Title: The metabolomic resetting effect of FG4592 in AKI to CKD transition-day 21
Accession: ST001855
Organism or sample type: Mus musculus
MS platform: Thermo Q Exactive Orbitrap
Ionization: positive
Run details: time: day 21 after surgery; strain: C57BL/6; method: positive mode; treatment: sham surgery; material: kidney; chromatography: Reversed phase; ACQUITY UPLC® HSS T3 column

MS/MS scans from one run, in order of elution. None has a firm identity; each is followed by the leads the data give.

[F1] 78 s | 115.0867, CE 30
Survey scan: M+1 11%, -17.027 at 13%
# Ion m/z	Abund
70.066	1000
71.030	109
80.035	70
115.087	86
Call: C5H11N2O+; most likely C5H10N2O as [M+H]+. No structure assigned. (p = 0.88).
Chance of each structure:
- 3-aminopiperidin-2-one, NC1CCCNC1=O as [M+H]+, p=0.37
- prolinamide, NC(=O)C1CCCN1 as [M+H]+, p=0.06
- Ornithine, NCCCC(N)C(=O)O as [M+H-H2O]+, p=0.05
- not listed, p=0.52
Assigned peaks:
- 70.066 C4H8N+ loss of CH3NO
- 115.087 C5H11N2O+ precursor

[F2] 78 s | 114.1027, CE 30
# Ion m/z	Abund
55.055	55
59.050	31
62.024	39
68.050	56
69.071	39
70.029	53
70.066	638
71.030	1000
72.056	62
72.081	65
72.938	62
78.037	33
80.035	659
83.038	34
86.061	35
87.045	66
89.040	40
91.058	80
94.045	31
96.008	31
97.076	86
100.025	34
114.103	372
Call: C5H12N3+; most likely C5H11N3 as [M+H]+. No structure assigned. Much of the strong signal is not assigned to this ion. The spectrum may be mixed.

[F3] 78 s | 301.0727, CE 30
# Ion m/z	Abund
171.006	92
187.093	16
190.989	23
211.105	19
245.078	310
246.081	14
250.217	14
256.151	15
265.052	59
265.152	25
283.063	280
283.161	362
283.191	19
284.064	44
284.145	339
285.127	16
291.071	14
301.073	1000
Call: Mass differences fit H2O to 283.063. The spectrum may be mixed.

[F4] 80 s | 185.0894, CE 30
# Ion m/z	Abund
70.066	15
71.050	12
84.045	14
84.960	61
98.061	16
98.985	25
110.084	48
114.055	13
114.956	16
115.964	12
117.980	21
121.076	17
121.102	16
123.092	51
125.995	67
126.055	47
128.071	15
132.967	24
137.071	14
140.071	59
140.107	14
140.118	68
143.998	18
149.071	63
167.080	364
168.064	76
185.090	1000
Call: C6H14N2NaO3+; most likely C6H14N2O3 as [M+Na]+. No structure assigned. (p = 0.90) The spectrum may be mixed.
Assigned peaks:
- 70.066 C4H8N+ loss of C2H6NNaO3
- 98.061 C5H8NO+ loss of CH6NNaO2
- 126.055 C6H8NO2+ loss of H6NNaO
- 128.071 C6H10NO2+ loss of H4NNaO
- 167.080 C6H12N2NaO2+ loss of H2O
- 168.064 C6H11NNaO3+ loss of NH3
- 185.090 C6H14N2NaO3+ precursor

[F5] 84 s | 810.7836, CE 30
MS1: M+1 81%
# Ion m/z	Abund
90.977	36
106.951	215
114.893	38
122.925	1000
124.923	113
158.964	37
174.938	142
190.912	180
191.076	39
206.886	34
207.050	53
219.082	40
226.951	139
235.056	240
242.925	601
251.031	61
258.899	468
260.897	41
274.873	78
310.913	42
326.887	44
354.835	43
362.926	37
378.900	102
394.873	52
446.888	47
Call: Likely salt cluster ion: C10H2O11ClF15Na5K2+. (p = 0.57)

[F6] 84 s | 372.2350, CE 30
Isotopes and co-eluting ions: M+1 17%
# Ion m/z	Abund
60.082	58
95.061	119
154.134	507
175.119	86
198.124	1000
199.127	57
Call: By mass alone: 154.134 C8H16N3+, 95.061 C5H7N2+, 60.082 C3H10N+. Tentative formulas, best first: C15H30N7O4+ (score 0.21, explains 78%).

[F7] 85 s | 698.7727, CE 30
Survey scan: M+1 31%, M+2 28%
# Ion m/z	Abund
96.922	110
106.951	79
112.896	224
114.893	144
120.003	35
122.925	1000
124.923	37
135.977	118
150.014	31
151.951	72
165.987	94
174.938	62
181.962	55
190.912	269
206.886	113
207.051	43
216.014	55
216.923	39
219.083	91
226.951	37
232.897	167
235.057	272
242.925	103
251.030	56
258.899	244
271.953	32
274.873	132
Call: Likely inorganic or metal-containing ion. (p = 0.65)

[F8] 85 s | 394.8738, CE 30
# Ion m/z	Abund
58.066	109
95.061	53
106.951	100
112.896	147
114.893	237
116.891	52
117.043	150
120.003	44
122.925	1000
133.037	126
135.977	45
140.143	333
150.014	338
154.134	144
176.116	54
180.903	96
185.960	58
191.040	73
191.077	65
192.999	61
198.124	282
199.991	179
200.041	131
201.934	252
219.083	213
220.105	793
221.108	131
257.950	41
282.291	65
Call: By mass alone: 154.134 C8H16N3+, 140.143 C9H18N+, 95.061 C5H7N2+, 58.066 C3H8N+.

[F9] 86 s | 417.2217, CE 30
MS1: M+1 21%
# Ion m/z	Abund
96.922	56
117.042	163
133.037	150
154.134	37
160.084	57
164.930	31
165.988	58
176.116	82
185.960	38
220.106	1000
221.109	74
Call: Best ion formula, uncertain: C18H30N6NaO4+. (p = 0.58).
Assigned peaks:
- 117.042 C5H6N2Na+
- 133.037 C5H6N2NaO+
- 160.084 C7H11N3Na+
- 176.116 C8H15N3Na+

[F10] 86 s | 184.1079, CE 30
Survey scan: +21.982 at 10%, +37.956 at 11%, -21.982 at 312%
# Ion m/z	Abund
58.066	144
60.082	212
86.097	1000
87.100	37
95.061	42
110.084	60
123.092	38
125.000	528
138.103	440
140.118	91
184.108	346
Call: C8H14N3O2+; most likely C8H13N3O2 as [M+H]+. No structure assigned. (p = 0.78).
Assigned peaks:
- 58.066 C3H8N+ loss of C5H6N2O2
- 60.082 C3H10N+ loss of C5H4N2O2
- 86.097 C5H12N+ loss of C3H2N2O2
- 95.061 C5H7N2+ loss of C3H7NO2
- 138.103 C7H12N3+ loss of CH2O2
- 140.118 C7H14N3+ loss of CO2
- 184.108 C8H14N3O2+ precursor

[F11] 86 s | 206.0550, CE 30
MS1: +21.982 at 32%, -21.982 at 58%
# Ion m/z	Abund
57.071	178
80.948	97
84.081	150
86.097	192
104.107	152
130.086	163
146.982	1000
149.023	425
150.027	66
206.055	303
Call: Likely Phosphocholine, C[N+](C)(C)CCOP(=O)([O-])O (C5H14NO4P, [M+Na]+). (p = 0.73).
Chance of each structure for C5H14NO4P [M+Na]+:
- Phosphocholine, C[N+](C)(C)CCOP(=O)([O-])O, p=0.73
- not listed, p=0.27
Assigned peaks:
- 57.071 C4H9+ loss of CH5NNaO4P
- 84.081 C5H10N+ loss of H4NaO4P
- 86.097 C5H12N+ loss of H2NaO4P
- 104.107 C5H14NO+ choline
- 146.982 C2H5NaO4P+ loss of C3H9N
- 206.055 C5H14NNaO4P+ precursor

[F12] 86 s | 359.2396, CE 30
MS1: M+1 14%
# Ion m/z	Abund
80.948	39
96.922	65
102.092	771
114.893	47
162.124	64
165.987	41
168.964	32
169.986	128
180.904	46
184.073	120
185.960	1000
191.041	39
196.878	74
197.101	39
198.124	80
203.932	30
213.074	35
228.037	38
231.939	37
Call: By mass alone: 162.124 C6H16N3O2+, 102.092 C5H12NO+.

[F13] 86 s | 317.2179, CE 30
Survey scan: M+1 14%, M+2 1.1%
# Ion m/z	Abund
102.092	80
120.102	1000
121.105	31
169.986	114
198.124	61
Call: Best ion formula, uncertain: C14H29N4O4+. (p = 0.53).
Assigned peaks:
- 102.092 C5H12NO+
- 120.102 C5H14NO2+ loss of C9H15N3O2
- 198.124 C9H16N3O2+ loss of C5H13NO2

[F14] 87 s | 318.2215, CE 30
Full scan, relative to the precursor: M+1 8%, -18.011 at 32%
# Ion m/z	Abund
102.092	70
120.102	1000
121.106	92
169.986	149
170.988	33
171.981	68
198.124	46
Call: By mass alone: 120.102 C5H14NO2+, 102.092 C5H12NO+.

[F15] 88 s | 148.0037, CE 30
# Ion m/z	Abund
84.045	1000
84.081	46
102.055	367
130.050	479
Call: Composition C2H7NNaO3S+; not identified further. This ion alone may not settle the call. Much of the strong signal is not assigned to this ion. The spectrum may be mixed.

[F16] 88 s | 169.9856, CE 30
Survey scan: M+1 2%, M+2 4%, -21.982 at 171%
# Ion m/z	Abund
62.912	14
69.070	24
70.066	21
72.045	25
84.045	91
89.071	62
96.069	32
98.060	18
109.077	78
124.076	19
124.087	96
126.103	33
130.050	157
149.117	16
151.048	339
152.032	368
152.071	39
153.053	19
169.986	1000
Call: No confident match or formula.
